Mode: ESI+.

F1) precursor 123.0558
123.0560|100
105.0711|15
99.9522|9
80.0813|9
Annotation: Tentative composition C6H7N2O+. This scan alone may not settle the call. Retention time: 91 s.

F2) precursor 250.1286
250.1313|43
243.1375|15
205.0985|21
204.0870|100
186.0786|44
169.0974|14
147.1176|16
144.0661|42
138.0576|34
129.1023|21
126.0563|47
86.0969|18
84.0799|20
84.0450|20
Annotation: Composition C10H20NO6+; not identified further. This scan alone may not settle the call. Retention time: 95 s.

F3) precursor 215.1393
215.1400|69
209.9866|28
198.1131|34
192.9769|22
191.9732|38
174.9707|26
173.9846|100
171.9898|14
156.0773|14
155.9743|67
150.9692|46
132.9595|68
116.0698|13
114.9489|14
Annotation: Tentative composition C10H19N2O3+. This scan alone may not settle the call. Much of the strong signal is not assigned to this ion. Retention time: 87 s.

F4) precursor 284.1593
244.1654|52
226.1526|9
207.1350|14 = C8H19N2O4+ (loss of C5H3N)
187.1086|18 = C8H15N2O3+ (loss of C5H7NO)
169.0984|12 = C8H13N2O2+ (loss of C5H9NO2)
159.0765|68 = C6H11N2O3+ (loss of C7H11NO)
153.0429|10 = C7H7NO3+•
147.1158|22
141.1021|22 = C7H13N2O+ (loss of C6H9NO3)
136.0753|8 = C8H10NO+ (loss of C5H12N2O3)
133.0513|7
131.0814|100 = C5H11N2O2+ (loss of C8H11NO2)
129.1041|11
116.0718|9 = C5H10NO2+ (loss of C8H12N2O2)
Annotation: C13H22N3O4+; most likely C13H21N3O4 as [M+H]+. No structure assigned. This scan alone may not settle the call. Confidence 0.74. Retention time: 94 s.
Structure candidates for C13H21N3O4 [M+H]+, most likely first: 27% Pro-Ala-Pro, CC(NC(=O)C1CCCN1)C(=O)N1CCCC1C(=O)O; 73% other

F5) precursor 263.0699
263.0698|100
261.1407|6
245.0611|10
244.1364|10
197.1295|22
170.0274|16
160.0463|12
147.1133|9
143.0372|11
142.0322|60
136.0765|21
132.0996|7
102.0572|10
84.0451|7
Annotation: Precursor loses H2O to 245.0611. By mass alone: 136.0765 C8H10NO+, 84.0451 C4H6NO+. Possible markers: 136.0765 (tyrosine immonium). Retention time: 87 s.

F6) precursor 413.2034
413.2023|72 = C18H29N4O7+ precursor
357.2310|4
316.1456|5
298.1360|4
254.1680|5
244.1635|6
227.1037|14 = C10H15N2O4+ (loss of C8H14N2O3)
209.0945|5
199.1094|18
188.1128|9
187.1079|100 = C8H15N2O3+
181.0964|9
130.0859|3
101.0057|3
Annotation: C18H29N4O7+; most likely C18H28N4O7 as [M+H]+. No structure assigned. This scan alone may not settle the call. Confidence 0.91. Retention time: 92 s.
Structure candidates for C18H28N4O7 [M+H]+, most likely first: 15% CC(NC(=O)C1CCCN1C(=O)C(CCC(=O)O)NC(=O)C1CCCN1)C(=O)O (in silico); 85% other

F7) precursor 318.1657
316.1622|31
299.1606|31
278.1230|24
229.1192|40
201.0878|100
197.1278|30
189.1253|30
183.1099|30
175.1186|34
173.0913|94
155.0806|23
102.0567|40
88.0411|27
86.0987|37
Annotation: Composition C13H24N3O6+; not identified further. This scan alone may not settle the call. Retention time: 93 s.

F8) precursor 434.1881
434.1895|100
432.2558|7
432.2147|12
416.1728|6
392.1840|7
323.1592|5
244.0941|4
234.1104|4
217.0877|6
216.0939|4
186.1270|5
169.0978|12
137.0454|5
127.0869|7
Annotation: By mass alone: 169.0978 C8H13N2O2+, 127.0869 C6H11N2O+. Retention time: 94 s.

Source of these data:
Organism or sample type: Mus musculus
Instrument: maXis
Material: feces
Method: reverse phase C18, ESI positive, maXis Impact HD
Extract: ethanol-water (9:1)
Antibiotics: none
Strain: C57Bl/6
Health: NASH, obesity, HCC
Genotype: wild type
Treatment: high-fat diet
Time: 11 months
Data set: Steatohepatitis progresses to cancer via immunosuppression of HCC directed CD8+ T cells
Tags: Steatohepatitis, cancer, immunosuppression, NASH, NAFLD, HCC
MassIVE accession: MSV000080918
